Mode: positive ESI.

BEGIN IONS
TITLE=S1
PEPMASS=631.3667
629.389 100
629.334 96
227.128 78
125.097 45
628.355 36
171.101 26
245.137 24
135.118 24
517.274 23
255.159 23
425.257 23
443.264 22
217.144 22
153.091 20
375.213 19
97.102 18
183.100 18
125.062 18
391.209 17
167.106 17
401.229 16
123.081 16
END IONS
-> Ion C32H55O12+, likely [M+H]+ of C32H54O12; structure open. Class: Glycerolipids. A better scan would help confirm this. tR 410 s.
Annotated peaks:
  97.102: C7H13+
  123.081: C8H11O+
  153.091: C9H13O2+
  167.106: C10H15O2+
  171.101: C9H15O3+
  183.100: C10H15O3+
  217.144: C11H21O4+
  227.128: C12H19O4+
  245.137: C12H21O5+
  255.159: C14H23O4+
  425.257: C23H37O7+
  443.264: C23H39O8+

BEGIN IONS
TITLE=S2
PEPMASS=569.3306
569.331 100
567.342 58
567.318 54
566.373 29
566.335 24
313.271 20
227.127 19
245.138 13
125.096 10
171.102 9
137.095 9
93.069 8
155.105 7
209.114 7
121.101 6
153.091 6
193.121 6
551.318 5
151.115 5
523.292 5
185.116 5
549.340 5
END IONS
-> Small ions: 121.101 C9H13+. No confident formula. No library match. tR 411 s.

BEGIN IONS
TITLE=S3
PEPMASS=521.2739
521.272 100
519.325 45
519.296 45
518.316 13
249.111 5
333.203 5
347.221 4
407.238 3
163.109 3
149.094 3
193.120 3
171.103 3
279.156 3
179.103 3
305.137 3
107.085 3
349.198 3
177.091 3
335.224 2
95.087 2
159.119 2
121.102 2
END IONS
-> Small ions: 121.102 C9H13+, 107.085 C8H11+, 95.087 C7H11+. No confident formula. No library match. tR 412 s.

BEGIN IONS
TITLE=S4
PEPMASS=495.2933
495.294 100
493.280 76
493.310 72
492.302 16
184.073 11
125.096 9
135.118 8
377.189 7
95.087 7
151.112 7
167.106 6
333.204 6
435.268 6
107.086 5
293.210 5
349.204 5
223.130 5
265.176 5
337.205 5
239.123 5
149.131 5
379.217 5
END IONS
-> Ion formula probably C25H44NaO8+. tR 413 s.

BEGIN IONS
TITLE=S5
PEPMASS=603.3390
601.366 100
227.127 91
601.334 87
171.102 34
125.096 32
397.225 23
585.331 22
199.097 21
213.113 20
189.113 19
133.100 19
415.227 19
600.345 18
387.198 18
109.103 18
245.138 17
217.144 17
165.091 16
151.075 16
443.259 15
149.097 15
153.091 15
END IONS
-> Precursor loses H2O to 585.331. Small ions: 149.097 C10H13O+. No confident formula. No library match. tR 414 s.

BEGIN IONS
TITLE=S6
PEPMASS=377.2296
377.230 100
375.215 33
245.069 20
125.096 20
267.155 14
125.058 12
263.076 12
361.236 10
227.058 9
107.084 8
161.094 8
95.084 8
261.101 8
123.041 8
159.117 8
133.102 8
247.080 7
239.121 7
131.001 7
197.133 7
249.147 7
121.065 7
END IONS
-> Ion formula probably C20H34NaO5+. The call may need more than this one scan. tR 416 s.

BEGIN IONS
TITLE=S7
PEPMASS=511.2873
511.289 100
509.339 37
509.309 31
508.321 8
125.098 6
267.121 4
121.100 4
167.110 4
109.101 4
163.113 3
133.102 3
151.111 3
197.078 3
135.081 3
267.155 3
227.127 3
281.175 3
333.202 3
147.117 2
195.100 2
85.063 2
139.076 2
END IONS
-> Small ions: 163.113 C11H15O+, 147.117 C11H15+, 135.081 C9H11O+, 133.102 C10H13+, 109.101 C8H13+. No confident formula. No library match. tR 422 s.

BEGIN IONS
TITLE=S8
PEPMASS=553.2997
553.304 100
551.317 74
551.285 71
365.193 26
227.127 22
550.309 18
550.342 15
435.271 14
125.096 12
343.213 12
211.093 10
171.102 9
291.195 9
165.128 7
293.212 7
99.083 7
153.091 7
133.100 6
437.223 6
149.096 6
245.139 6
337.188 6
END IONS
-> No confident formula. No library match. tR 424 s.

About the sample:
Sample origin: Homo sapiens
Instrument: maXis
Study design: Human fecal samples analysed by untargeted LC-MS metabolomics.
Preparation in this study: C18 reversed-phase UPLC coupled to Bruker Daltonics maXis Impact QTOF mass spectrometer.
This injection: material: feces; method: C18 reversed-phase UPLC, Bruker maXis Impact QTOF
Study: ONR - Human- QTOF
